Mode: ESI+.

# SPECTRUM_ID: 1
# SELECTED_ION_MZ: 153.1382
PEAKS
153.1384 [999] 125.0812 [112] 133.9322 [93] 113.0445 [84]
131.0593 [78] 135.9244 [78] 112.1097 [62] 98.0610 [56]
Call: Ion formula C9H17N2+; adduct and structure open. This scan alone may not settle the call. Elutes at 12.2 min.

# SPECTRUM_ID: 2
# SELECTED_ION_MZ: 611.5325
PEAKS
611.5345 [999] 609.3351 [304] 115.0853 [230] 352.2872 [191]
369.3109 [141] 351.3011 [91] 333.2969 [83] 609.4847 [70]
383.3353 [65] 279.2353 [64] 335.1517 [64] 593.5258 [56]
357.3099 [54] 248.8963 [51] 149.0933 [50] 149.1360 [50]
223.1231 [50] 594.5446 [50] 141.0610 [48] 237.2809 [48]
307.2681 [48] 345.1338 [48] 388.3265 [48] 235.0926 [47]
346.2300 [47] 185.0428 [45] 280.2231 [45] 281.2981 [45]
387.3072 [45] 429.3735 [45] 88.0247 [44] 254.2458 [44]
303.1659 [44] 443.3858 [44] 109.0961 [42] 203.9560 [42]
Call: Tentative composition C36H71N2O5+. This scan alone may not settle the call. Elutes at 12.1 min.

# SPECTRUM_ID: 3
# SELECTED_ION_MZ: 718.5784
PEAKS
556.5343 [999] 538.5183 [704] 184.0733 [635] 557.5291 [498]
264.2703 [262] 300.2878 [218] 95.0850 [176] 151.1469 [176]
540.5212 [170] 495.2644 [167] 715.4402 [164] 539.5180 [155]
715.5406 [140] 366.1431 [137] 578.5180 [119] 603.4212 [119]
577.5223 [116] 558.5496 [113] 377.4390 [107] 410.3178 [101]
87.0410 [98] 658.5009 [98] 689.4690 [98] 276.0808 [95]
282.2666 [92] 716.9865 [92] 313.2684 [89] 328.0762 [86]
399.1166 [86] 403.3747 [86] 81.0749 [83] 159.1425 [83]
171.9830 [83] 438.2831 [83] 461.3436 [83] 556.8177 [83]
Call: Losses from the precursor: C6H12O6 to 538.5183. Small ions: 95.0850 C7H11+. Elutes at 12.2 min.

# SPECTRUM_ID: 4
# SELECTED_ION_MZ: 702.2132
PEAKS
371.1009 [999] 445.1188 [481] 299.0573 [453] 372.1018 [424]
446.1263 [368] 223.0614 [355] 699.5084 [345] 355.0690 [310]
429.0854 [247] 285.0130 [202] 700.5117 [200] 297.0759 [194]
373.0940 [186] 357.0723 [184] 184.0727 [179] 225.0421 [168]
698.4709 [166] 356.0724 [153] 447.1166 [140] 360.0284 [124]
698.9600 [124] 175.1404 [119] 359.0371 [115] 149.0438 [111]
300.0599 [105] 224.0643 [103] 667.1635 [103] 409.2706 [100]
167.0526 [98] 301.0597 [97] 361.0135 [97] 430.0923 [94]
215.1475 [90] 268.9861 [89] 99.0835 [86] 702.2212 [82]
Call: Reads as siloxane background ion. Elutes at 12.2 min.

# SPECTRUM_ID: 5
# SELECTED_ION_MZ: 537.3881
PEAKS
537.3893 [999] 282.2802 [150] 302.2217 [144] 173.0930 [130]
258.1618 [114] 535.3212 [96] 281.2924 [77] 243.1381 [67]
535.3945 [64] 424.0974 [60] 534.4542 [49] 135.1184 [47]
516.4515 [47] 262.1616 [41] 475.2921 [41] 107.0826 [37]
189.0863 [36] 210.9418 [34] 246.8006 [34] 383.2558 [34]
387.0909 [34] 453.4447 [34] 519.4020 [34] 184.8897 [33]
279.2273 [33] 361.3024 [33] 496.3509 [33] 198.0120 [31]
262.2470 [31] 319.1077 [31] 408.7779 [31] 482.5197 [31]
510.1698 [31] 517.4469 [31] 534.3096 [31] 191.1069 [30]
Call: Tentative composition C33H54NaO4+. Another ion of the same compound would help confirm this. Elutes at 12.0 min.

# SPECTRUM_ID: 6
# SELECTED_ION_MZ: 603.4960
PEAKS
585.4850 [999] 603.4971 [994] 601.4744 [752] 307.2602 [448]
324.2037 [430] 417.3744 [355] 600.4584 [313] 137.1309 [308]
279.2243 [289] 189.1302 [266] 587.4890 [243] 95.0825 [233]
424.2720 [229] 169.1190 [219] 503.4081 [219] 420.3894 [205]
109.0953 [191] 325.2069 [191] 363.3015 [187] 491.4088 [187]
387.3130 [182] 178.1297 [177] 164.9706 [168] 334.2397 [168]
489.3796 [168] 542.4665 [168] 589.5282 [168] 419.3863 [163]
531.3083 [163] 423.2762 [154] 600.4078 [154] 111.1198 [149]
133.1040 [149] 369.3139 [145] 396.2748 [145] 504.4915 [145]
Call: Tentative composition C38H67O5+. Elutes at 12.3 min.

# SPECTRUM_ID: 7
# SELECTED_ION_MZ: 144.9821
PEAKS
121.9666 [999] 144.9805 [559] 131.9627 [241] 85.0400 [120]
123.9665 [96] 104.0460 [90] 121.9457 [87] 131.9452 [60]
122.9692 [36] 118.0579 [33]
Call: Reads as inorganic or metal-containing ion. Elutes at 12.3 min.

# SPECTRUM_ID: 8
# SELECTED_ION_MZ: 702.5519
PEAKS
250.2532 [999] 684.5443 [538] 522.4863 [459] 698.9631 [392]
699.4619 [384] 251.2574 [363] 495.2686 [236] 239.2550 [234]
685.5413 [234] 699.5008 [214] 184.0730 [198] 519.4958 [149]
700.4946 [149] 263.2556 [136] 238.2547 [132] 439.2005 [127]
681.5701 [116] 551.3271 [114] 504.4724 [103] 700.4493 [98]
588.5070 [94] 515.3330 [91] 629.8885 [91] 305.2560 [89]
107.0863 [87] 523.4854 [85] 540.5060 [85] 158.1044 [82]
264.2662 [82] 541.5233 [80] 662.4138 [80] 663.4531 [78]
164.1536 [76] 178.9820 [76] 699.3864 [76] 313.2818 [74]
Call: Likely the lipid HexCer 33:1;O3 (C39H75NO9, [M+H]+). Elutes at 12.0 min.

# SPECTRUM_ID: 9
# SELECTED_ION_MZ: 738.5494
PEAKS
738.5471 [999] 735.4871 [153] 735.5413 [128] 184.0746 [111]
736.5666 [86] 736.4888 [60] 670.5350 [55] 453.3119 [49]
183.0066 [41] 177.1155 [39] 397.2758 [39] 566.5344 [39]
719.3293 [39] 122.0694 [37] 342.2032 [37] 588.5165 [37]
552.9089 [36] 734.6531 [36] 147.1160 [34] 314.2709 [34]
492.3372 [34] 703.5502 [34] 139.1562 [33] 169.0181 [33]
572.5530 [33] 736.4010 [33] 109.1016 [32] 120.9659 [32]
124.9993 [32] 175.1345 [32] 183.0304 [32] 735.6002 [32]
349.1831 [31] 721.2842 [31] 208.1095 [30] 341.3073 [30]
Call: Small ions: 147.1160 C11H15+, 109.1016 C8H13+. Elutes at 12.4 min.

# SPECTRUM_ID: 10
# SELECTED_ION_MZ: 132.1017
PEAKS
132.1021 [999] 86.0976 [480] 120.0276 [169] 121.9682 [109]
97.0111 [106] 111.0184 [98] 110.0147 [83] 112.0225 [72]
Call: Ion formula C6H14NO2+; adduct and structure open. Elutes at 12.3 min.

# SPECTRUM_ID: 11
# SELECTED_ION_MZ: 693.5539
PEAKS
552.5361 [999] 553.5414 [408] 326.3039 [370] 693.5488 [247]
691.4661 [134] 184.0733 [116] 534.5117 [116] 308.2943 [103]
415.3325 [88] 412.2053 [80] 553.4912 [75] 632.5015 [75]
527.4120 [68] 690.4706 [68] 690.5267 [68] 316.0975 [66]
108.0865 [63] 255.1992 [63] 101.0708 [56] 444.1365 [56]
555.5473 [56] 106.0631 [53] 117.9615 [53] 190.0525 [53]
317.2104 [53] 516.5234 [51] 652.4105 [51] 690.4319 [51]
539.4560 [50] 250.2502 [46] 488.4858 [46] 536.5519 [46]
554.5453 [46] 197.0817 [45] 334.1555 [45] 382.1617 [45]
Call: Ion formula C37H78N2O7P+; adduct and structure open. Class: Organic phosphoric acids and derivatives. This scan alone may not settle the call. Elutes at 11.9 min.
Fragment ions: 101.0708 C4H9N2O+ | 184.0733 C5H15NO4P+ | 197.0817 C10H13O4+ | 308.2943 C20H38NO+ | 317.2104 C20H29O3+ | 326.3039 C20H40NO2+ | 415.3325 C24H48O3P+ | 539.4560 C28H64N2O5P+ | 552.5361 C35H70NO3+ | 553.4912 C33H65N2O4+ | 632.5015 C35H71NO6P+ (loss of C2H7NO) | 693.5488 C37H78N2O7P+ precursor

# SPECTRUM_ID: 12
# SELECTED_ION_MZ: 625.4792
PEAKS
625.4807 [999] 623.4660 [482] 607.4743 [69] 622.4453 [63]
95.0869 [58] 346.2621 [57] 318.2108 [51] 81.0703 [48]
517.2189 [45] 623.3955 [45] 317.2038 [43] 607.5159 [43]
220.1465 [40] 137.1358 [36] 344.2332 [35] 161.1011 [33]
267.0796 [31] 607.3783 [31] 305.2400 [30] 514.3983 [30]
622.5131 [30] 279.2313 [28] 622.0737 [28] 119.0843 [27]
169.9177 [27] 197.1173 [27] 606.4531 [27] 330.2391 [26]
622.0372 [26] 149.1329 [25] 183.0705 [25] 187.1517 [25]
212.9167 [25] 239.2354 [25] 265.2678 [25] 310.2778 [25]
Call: Tentative composition C38H66NaO5+. Another ion of the same compound would help confirm this. Elutes at 12.2 min.

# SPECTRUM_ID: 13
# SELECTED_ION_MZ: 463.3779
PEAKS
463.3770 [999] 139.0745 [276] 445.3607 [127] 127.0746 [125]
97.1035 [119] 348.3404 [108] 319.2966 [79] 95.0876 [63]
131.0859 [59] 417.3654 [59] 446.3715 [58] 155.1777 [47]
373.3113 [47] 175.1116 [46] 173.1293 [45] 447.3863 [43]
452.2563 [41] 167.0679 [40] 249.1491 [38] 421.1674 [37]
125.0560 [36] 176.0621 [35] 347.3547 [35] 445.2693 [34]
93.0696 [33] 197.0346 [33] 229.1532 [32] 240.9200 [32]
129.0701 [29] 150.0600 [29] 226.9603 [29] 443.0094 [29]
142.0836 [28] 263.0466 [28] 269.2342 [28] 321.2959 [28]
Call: Tentative composition C29H51O4+. Elutes at 11.9 min.

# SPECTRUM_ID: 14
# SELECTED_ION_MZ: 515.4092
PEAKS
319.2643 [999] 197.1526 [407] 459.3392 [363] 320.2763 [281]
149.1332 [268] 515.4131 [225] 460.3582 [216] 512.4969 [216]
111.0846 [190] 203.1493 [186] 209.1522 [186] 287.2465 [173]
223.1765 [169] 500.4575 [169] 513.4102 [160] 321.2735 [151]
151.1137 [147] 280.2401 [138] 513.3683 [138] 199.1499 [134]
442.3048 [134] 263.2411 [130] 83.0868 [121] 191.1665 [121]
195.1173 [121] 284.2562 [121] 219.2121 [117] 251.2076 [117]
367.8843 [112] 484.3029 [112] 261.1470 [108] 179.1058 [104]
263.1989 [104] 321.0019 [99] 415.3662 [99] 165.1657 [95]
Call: Ion formula C33H55O4+; adduct and structure open. Elutes at 12.3 min.

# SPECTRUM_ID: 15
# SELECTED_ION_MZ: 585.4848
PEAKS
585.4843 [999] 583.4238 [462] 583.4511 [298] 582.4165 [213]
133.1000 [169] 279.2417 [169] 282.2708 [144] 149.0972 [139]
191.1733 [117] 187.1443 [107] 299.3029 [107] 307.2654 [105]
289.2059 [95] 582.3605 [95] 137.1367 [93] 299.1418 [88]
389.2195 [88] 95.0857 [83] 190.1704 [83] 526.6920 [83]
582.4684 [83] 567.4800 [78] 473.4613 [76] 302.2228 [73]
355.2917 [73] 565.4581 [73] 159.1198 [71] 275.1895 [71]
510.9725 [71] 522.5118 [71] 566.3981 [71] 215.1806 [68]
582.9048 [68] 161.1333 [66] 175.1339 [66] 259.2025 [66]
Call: Tentative composition C38H65O4+. This scan alone may not settle the call. Elutes at 12.3 min.

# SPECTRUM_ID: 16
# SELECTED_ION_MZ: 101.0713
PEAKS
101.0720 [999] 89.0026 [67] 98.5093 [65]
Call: Tentative composition C4H9N2O+. This scan alone may not settle the call. Elutes at 12.0 min.

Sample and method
Species: Mus musculus
Instrument: maXis
Preparation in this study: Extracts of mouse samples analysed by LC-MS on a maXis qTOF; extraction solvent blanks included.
Model: MUP-uPA
Genotype: wild type
Study: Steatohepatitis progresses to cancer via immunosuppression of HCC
